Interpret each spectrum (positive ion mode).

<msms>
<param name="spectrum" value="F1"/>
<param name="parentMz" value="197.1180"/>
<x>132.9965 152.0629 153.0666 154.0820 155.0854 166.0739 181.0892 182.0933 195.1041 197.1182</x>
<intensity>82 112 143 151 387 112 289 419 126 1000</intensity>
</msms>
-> Fragments with one fitting formula: 155.0854 C12H11+. RT = 3.5 min

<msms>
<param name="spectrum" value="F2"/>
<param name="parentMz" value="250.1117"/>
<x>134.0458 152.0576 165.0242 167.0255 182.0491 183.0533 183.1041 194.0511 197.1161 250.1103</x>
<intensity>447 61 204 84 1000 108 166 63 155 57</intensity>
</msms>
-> Mass differences fit C5H8 to 182.0491. Ion C11H16N5S+, likely [M+H]+ of C11H15N5S; structure open. A better scan would help confirm this. Confidence 0.87. RT = 4.4 min.
Structure candidates for C11H15N5S [M+H]+, most likely first: N-(3-methylbut-2-enyl)-2-methylsulfanyl-7H-purin-6-amine, CSc1nc(NCC=C(C)C)c2[nH]cnc2n1 13% | something else 87%

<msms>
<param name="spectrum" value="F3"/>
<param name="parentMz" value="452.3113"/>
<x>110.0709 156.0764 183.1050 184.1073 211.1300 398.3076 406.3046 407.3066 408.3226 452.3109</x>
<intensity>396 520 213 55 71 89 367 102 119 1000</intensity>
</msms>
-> Mass differences fit CO2 to 408.3226. Ion C24H42N3O5+, likely [M+H]+ of C24H41N3O5; structure open. Confidence 0.80. RT = 4.3 min.
Structure candidates for C24H41N3O5 [M+H]+, most likely first: O=C(O)CCCCCCCCCCCCCCCCC(=O)NC(Cc1cnc[nH]1)C(=O)O (in silico) 12% | something else 88%

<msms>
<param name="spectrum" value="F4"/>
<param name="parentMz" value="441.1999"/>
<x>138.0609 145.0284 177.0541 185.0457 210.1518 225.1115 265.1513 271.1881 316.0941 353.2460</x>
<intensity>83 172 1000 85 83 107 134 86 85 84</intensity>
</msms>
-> [M+H]+ of C24H28N2O6; a weak lead is Diferuloyl putrescine, COc1cc(C=CC(=O)NCCCCNC(=O)C=Cc2ccc(O)c(OC)c2)ccc1O or something close to it. A better scan would help confirm this. Confidence 0.67. RT = 4.0 min.
Structure candidates for C24H28N2O6 [M+H]+, most likely first: Diferuloyl putrescine, COc1cc(C=CC(=O)NCCCCNC(=O)C=Cc2ccc(O)c(OC)c2)ccc1O 38% | something else 62%

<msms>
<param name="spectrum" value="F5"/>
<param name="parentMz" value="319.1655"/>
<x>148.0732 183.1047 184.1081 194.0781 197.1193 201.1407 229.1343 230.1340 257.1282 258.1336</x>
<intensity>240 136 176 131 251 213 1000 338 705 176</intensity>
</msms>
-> Assigned ions: 257.1282 C15H17N2O2+, 229.1343 C14H17N2O+. Best ion formula, uncertain: C17H23N2O4+. Confidence 0.78. RT = 3.9 min

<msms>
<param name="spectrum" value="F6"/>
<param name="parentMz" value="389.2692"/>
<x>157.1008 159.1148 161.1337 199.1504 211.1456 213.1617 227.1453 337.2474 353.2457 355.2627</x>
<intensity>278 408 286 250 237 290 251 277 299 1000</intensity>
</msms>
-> The ion is C24H37O4+. A better scan would help confirm this. RT = 4.7 min

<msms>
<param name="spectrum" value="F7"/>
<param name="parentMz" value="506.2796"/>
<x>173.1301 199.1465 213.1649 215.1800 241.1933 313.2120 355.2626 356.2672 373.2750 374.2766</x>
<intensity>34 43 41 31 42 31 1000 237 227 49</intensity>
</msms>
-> Best ion formula, uncertain: C24H44NO8S+. A better scan would help confirm this. RT = 4.6 min

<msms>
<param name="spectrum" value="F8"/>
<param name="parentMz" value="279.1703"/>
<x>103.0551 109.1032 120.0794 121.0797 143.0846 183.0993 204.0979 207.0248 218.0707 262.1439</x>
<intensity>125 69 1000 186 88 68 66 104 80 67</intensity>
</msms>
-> Ion C15H23N2O3+, likely [M+H]+ of C15H22N2O3; structure open. RT = 3.6 min

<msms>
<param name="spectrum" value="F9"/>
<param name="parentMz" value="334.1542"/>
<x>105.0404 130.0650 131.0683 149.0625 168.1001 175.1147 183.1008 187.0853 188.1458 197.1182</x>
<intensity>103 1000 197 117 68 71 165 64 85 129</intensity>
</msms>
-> Best ion formula, uncertain: C20H20N3O2+. Confidence 0.52. RT = 4.0 min

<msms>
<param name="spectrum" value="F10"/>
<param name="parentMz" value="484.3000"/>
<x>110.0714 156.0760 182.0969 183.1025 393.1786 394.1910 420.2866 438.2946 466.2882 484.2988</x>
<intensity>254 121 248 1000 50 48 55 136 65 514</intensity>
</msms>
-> Mass differences fit CH2O2 to 438.2946. Fragments with one fitting formula: 110.0714 C5H8N3+. Commonly read as 110.0714 (histidine immonium), though other structures fit. RT = 3.8 min

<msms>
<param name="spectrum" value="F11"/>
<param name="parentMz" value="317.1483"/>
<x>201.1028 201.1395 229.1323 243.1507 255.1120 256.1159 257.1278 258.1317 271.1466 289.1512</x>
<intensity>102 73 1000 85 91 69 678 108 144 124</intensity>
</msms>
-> Mass differences fit C2H4O2 to 257.1278. The ion is C17H21N2O4+. A better scan would help confirm this. RT = 4.5 min

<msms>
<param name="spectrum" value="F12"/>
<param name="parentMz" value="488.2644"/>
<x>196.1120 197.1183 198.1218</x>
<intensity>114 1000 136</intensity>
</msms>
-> Best ion formula, uncertain: C27H38NO7+. A better scan would help confirm this. RT = 4.6 min

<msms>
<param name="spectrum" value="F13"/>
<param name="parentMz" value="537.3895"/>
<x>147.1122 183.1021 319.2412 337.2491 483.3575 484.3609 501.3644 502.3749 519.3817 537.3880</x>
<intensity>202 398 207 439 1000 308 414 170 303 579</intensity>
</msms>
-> Mass differences fit 3 H2O to 483.3575. Likely Lys-CA, CC(CCC(=O)NC(CCCCN)C(=O)O)C1CCC2C3C(O)CC4CC(O)CCC4(C)C3CC(O)C12C or a close isomer (C30H52N2O6, [M+H]+). Class: Steroids and steroid derivatives. Confidence 0.83. RT = 4.4 min.
Structure candidates for C30H52N2O6 [M+H]+, most likely first: Lys-CA, CC(CCC(=O)NC(CCCCN)C(=O)O)C1CCC2C3C(O)CC4CC(O)CCC4(C)C3CC(O)C12C 21% | CC(CCC(=O)NC(CCCCN)C(=O)O)C1C(O)CC2C3C(O)CC4CC(O)CCC4(C)C3CCC21C (in silico) 4% | something else 75%

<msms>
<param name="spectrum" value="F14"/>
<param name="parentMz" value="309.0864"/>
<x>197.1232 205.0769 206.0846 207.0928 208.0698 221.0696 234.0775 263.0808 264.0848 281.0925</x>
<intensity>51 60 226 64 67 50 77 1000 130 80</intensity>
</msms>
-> Mass differences fit CH2O2 to 263.0808. [M+H]+ of C17H12N2O4, probably Flazin, O=C(O)c1cc2c([nH]c3ccccc32)c(-c2ccc(CO)o2)n1. Class: Harmala alkaloids. Confidence 0.79. RT = 4.1 min.
Structure candidates for C17H12N2O4 [M+H]+, most likely first: Flazin, O=C(O)c1cc2c([nH]c3ccccc32)c(-c2ccc(CO)o2)n1 79% | something else 21%

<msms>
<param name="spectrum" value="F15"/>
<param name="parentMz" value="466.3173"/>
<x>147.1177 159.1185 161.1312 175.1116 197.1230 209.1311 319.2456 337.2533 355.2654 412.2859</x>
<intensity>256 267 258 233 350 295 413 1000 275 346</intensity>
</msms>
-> Mass differences fit 3 H2O to 412.2859. The ion is C26H44NO6+. RT = 4.5 min

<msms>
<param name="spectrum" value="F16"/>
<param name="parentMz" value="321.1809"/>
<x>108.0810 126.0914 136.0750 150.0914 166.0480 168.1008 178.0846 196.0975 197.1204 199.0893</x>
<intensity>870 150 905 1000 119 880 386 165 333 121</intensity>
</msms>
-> Best ion formula, uncertain: C17H25N2O4+. Confidence 0.55. RT = 3.9 min

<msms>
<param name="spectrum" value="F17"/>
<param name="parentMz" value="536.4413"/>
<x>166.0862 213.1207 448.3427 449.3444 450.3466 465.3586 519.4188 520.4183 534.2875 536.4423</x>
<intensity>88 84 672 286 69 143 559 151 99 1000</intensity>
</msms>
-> Best ion formula, uncertain: C31H58N3O4+. RT = 3.6 min

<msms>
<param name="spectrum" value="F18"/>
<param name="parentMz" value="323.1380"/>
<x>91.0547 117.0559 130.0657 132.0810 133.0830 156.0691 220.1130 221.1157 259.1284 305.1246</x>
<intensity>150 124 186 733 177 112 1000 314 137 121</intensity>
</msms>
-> Ion C19H19N2O3+, likely [M+H]+ of C19H18N2O3; structure open. A better scan would help confirm this. Confidence 0.73. RT = 3.7 min

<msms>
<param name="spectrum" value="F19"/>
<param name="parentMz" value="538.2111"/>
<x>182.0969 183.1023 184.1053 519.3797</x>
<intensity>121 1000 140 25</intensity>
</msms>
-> Best ion formula, uncertain: C22H36NO14+. A better scan would help confirm this. Confidence 0.81. RT = 3.9 min

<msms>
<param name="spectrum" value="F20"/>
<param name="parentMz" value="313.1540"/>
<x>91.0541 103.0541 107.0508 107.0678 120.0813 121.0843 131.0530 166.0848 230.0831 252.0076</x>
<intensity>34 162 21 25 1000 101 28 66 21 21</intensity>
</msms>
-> [M+H]+ of C18H20N2O3; a weak lead is Phe-Phe, NC(Cc1ccccc1)C(=O)NC(Cc1ccccc1)C(=O)O or something close to it. Class: Carboxylic acids and derivatives. A better scan would help confirm this. Confidence 0.54. RT = 3.1 min.
Structure candidates for C18H20N2O3 [M+H]+, most likely first: Phe-Phe, NC(Cc1ccccc1)C(=O)NC(Cc1ccccc1)C(=O)O 54% | something else 46%

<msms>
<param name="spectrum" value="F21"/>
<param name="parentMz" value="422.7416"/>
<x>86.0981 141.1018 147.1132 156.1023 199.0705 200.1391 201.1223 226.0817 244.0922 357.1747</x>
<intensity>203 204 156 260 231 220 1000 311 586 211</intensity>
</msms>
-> Fragments with one fitting formula: 156.1023 C8H14NO2+, 147.1132 C6H15N2O2+, 141.1018 C7H13N2O+. RT = 3.3 min

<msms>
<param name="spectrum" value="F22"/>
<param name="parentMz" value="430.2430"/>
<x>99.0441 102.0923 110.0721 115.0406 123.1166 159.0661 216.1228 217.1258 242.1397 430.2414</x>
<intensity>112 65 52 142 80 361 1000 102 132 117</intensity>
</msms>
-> Best ion formula, uncertain: C21H36NO8+. A better scan would help confirm this. Confidence 0.77. RT = 3.4 min

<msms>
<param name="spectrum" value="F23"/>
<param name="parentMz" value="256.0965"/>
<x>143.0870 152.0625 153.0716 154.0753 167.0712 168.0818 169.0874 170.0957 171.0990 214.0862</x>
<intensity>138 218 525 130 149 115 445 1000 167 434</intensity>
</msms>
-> Mass differences fit C2H2O to 214.0862, C3H2O3 to 170.0957. Ion C15H14NO3+, likely [M+H]+ of C15H13NO3; structure open. A better scan would help confirm this. Confidence 0.72. RT = 4.1 min.
Structure candidates for C15H13NO3 [M+H]+, most likely first: O=Cc1ccc2n1C(Cc1ccccc1)C(=O)OC2 7% | 4-(3-acetamidophenyl)benzoic acid, CC(=O)Nc1cccc(-c2ccc(C(=O)O)cc2)c1 7% | CC1=Cc2c(C(=O)O)cc(-c3ccco3)nc2CC1 3% | 4-(4-acetamidophenyl)benzoic acid, CC(=O)Nc1ccc(-c2ccc(C(=O)O)cc2)cc1 3% | something else 80%

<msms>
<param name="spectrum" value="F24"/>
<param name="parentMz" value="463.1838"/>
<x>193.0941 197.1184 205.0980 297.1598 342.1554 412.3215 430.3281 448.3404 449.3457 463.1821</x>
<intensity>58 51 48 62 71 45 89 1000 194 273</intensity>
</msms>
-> Best ion formula, uncertain: C24H28N2NaO6+. Another ion of the same compound would help confirm this. Some main peaks are unassigned, so the spectrum may be mixed. RT = 4.0 min

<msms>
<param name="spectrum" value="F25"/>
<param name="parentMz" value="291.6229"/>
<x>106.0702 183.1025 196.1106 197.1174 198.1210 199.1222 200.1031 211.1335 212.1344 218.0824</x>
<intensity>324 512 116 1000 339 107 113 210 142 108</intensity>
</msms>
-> Unknown. RT = 3.6 min

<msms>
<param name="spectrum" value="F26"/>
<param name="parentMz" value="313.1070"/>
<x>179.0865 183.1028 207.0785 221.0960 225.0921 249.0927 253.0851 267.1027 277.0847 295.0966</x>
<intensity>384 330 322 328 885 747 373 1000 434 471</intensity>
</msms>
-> Mass differences fit H2O to 295.0966, CH2O2 to 267.1027, C2H4O2 to 253.0851. The ion is C18H17O5+. A better scan would help confirm this. RT = 3.7 min

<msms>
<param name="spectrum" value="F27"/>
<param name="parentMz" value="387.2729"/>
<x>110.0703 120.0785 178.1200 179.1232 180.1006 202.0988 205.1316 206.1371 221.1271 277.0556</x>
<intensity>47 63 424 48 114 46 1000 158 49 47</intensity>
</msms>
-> Best ion formula, uncertain: C20H36N4NaO2+. A better scan would help confirm this. Confidence 0.76. RT = 3.5 min

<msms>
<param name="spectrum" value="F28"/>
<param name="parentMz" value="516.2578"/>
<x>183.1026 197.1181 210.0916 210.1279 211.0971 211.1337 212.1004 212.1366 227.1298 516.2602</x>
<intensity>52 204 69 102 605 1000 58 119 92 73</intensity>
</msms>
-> Best ion formula, uncertain: C28H38NO8+. A better scan would help confirm this. Confidence 0.66. RT = 4.4 min

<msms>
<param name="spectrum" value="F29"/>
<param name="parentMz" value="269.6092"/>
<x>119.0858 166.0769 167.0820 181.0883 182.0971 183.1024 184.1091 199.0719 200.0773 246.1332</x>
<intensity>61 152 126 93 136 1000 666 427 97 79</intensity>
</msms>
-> Not annotated. RT = 3.9 min

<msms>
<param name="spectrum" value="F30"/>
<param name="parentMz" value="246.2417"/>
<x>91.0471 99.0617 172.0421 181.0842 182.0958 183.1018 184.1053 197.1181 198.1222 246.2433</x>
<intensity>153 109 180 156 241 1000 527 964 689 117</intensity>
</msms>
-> Best ion formula, uncertain: C14H32NO2+. A better scan would help confirm this. Some main peaks are unassigned, so the spectrum may be mixed. RT = 4.5 min

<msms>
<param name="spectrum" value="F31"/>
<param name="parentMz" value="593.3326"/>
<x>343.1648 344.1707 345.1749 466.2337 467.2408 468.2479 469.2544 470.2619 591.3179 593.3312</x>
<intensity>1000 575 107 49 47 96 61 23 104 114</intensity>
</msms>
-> Ion C33H45N4O6+, likely [M+H]+ of C33H44N4O6; structure open. Class: Tetrapyrroles and derivatives. Confidence 0.88. RT = 4.1 min.
Structure candidates for C33H44N4O6 [M+H]+, most likely first: CCC1=C(C)C(=O)NC1CC1=NC(=Cc2[nH]c(CC3NC(=O)C(CC)C3C)c(C)c2CCC(=O)O)C(CCC(=O)O)=C1C (in silico) 12% | CCC=C(C)C(Cc1[nH]c(C=C2N=C(CC3NC(=O)C(C)=C3CC)C(C)=C2CCC(=O)O)c(CCC(=O)O)c1C)NC=O 4% | something else 84%

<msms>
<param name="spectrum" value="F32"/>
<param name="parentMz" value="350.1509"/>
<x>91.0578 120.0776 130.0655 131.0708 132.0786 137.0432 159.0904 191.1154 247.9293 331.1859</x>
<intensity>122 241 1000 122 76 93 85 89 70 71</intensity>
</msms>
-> Best ion formula, uncertain: C17H21FN3O4+. Confidence 0.56. RT = 3.2 min.
Structure candidates for C17H20FN3O4 [M+H]+, most likely first: CC(C)C(F)(C(N)=O)C(=O)NC(Cc1c[nH]c2ccccc12)C(=O)O (in silico) 12% | something else 88%

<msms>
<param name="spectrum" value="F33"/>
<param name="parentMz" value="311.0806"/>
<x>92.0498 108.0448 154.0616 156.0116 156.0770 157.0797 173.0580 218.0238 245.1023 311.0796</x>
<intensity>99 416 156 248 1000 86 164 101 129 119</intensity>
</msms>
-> Main product ions: 156.0770 C6H10N3O2+, 156.0116 C6H6NO2S+, 154.0616 C6H8N3O2+, 108.0448 C6H6NO+. [M+H]+ of C12H14N4O4S, probably Sulfadimethoxine, COc1cc(NS(=O)(=O)c2ccc(N)cc2)nc(OC)n1. Class: Benzene and substituted derivatives. Confidence 0.78. RT = 3.8 min.
Structure candidates for C12H14N4O4S [M+H]+, most likely first: Sulfadimethoxine, COc1cc(NS(=O)(=O)c2ccc(N)cc2)nc(OC)n1 78% | sulphamoprine, COc1cc(OC)nc(NS(=O)(=O)c2ccc(N)cc2)n1 9% | Sulfadoxine, COc1ncnc(NS(=O)(=O)c2ccc(N)cc2)c1OC 5% | something else 8%

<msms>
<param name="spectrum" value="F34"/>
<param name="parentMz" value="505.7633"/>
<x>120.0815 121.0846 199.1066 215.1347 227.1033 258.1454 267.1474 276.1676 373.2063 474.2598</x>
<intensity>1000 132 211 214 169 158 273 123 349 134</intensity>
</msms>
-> Unknown. RT = 3.4 min

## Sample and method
Organism or sample type: Mus musculus
Mass spectrometer: impact
Method: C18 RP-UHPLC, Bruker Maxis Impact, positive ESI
Material: caecum tissue
Extract: methanol-water (1:1)
Health: healthy
Project: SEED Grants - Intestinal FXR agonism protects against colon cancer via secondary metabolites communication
Keywords: SEED Grants, Mouse, GNPS, Metabolomics
Repository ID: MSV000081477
